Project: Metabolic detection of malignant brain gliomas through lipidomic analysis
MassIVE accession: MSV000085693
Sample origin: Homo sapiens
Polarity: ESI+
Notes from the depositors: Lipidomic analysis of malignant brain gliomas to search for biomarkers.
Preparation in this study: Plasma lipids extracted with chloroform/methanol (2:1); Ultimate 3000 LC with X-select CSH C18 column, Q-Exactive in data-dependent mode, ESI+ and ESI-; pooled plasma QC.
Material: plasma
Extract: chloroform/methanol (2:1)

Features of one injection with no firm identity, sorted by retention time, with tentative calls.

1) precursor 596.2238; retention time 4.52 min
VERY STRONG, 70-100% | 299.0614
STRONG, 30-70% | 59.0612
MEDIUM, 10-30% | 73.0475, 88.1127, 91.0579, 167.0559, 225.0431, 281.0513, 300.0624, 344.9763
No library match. No confident formula. Small ions: 88.1127 C5H14N+, 59.0612 C2H7N2+.

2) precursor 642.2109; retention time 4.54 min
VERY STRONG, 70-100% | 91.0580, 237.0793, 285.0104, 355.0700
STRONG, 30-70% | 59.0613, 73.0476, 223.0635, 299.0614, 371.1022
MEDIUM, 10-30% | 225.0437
Likely siloxane background ion. Estimated probability 0.95.

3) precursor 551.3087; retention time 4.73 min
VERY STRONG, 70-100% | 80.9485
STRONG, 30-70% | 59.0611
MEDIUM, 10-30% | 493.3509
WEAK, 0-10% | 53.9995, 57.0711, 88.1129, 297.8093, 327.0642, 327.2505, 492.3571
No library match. No confident formula. Small ions: 88.1129 C5H14N+, 59.0611 C2H7N2+.

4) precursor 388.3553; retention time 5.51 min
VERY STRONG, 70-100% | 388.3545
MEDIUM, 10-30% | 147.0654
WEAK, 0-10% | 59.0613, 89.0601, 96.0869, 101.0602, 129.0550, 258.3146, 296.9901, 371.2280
Ion formula C24H47NNaO+; adduct and structure open. Another ion of the same compound would help confirm this.

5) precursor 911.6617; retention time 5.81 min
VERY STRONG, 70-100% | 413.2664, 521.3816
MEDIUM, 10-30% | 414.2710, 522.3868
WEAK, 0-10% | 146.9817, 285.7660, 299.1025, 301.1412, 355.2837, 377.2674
Best ion formula, uncertain: C54H92N2O7P+. Another ion of the same compound would help confirm this.

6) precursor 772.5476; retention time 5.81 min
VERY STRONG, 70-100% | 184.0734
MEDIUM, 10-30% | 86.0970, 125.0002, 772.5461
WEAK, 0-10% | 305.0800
Probably PC 34:3;O, C42H78NO9P, as [M+H]+. Estimated probability 0.87.
Assigned peaks: 86.0970 C5H12N+ | 125.0002 C2H6O4P+ | 184.0734 C5H15NO4P+ | 772.5461 C42H79NO9P+ precursor

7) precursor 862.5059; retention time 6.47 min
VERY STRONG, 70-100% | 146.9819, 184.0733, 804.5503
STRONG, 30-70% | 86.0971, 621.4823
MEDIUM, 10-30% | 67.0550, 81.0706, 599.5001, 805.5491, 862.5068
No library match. No confident formula. Small ions: 86.0971 C5H12N+, 81.0706 C6H9+, 67.0550 C5H7+.

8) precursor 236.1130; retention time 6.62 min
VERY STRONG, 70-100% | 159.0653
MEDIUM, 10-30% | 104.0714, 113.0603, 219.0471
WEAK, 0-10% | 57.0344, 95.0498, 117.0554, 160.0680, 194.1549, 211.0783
[M+NH4]+ of C9H14O6; probably triacetin, CC(=O)OCC(COC(C)=O)OC(C)=O or a near isomer. Estimated probability 0.84.
Assigned peaks: 57.0344 C3H5O+ | 113.0603 C6H9O2+ | 159.0653 C7H11O4+ (loss of C2H7NO2)
Possible structures for C9H14O6 [M+NH4]+ (probability): triacetin, CC(=O)OCC(COC(C)=O)OC(C)=O, p=0.42 | 1,1-diacetyloxypropan-2-yl acetate, CC(=O)OC(C)C(OC(C)=O)OC(C)=O, p=0.04 | not listed, p=0.54

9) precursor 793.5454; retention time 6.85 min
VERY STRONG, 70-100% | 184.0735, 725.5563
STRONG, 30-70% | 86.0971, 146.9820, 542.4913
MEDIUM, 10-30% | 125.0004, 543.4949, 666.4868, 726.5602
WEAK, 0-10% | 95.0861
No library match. No confident formula. Small ions: 95.0861 C7H11+, 86.0971 C5H12N+.

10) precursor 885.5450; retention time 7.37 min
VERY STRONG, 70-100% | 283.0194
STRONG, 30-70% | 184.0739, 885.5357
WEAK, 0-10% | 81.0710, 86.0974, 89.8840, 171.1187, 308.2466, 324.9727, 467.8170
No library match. No confident formula. Small ions: 86.0974 C5H12N+, 81.0710 C6H9+.

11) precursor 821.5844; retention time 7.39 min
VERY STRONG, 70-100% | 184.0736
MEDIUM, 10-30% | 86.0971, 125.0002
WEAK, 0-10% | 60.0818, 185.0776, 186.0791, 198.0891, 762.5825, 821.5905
Best ion formula, uncertain: C47H83NO8P+. The selected precursor is its M+1 isotope peak. Estimated probability 0.50.

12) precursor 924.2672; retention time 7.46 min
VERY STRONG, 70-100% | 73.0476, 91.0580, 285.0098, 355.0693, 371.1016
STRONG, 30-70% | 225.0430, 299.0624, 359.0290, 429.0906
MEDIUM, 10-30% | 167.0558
Likely siloxane background ion. Estimated probability 0.95.

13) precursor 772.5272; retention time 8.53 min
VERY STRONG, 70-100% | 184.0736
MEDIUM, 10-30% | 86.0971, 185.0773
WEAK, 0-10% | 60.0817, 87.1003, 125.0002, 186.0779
Best ion formula, uncertain: C43H76NNaO7P+. Class: Glycerophospholipids. Another ion of the same compound would help confirm this. Estimated probability 0.89.
Assigned peaks: 86.0971 C5H12N+

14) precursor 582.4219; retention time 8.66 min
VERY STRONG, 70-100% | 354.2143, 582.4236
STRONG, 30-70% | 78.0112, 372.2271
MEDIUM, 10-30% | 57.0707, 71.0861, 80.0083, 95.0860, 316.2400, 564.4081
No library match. No confident formula. Small ions: 95.0860 C7H11+, 71.0861 C5H11+, 57.0707 C4H9+.

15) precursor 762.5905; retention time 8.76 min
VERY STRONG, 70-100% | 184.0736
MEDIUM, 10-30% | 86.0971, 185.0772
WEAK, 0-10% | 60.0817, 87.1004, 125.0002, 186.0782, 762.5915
Probably PC 34:1, C42H82NO8P, as [M+H]+. The selected precursor is its M+2 isotope peak. Estimated probability 0.85.
